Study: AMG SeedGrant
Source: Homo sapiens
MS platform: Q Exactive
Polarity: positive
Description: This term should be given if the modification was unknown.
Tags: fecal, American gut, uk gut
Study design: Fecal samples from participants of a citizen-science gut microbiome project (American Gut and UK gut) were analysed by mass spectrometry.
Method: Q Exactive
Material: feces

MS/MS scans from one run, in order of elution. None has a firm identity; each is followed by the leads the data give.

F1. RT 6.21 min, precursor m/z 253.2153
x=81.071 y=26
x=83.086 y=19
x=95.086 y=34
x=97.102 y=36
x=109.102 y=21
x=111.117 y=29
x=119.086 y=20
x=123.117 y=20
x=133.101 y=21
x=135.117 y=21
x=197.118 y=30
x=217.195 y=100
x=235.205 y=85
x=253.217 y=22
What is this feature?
Small ions: 135.117 C10H15+, 123.117 C9H15+, 111.117 C8H15+, 109.102 C8H13+, 97.102 C7H13+, 95.086 C7H11+.

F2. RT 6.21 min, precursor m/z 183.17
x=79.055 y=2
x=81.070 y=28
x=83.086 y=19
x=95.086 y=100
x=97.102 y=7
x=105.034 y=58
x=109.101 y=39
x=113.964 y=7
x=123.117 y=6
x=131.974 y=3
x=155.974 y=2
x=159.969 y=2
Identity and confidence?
No annotation.

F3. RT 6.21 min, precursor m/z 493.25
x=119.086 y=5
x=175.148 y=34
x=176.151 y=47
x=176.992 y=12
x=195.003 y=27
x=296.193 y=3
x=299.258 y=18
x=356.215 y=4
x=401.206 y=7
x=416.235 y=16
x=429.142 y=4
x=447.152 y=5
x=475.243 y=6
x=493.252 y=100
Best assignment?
Small ions: 119.086 C9H11+.

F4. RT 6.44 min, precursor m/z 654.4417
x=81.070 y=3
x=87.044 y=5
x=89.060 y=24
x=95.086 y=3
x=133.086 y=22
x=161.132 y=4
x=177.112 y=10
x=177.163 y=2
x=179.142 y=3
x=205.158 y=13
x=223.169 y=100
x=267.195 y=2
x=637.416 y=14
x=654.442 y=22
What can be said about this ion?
Small ions: 89.060 C4H9O2+, 87.044 C4H7O2+. Often a marker: 89.060 (polyethylene glycol unit); isomers are possible.

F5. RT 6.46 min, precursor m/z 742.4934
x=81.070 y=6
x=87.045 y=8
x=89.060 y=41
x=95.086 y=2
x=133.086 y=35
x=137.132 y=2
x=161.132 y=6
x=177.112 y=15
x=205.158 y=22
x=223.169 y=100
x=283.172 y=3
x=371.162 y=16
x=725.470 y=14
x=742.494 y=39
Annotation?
Small ions: 161.132 C12H17+, 89.060 C4H9O2+, 87.045 C4H7O2+, 81.070 C6H9+. Often a marker: 89.060 (polyethylene glycol unit); isomers are possible.

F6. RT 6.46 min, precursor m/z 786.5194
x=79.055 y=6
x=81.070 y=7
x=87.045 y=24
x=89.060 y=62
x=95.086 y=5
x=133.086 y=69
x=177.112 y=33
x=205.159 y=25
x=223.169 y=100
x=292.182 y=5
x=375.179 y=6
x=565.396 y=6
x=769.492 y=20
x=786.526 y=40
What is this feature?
Small ions: 89.060 C4H9O2+, 81.070 C6H9+, 79.055 C6H7+. Often a marker: 89.060 (polyethylene glycol unit); isomers are possible.

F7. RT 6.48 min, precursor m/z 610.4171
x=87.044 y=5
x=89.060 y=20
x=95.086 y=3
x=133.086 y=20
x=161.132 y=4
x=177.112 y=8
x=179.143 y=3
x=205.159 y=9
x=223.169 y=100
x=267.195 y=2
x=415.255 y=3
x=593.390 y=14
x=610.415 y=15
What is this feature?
Small ions: 89.060 C4H9O2+. Often a marker: 89.060 (polyethylene glycol unit); isomers are possible.

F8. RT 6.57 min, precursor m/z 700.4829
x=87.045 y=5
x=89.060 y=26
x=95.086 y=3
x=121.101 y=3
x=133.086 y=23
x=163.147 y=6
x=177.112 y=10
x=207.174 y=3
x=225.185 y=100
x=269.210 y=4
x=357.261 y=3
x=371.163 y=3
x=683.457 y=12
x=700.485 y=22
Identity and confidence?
Small ions: 89.060 C4H9O2+, 87.045 C4H7O2+. Often a marker: 89.060 (polyethylene glycol unit); isomers are possible.
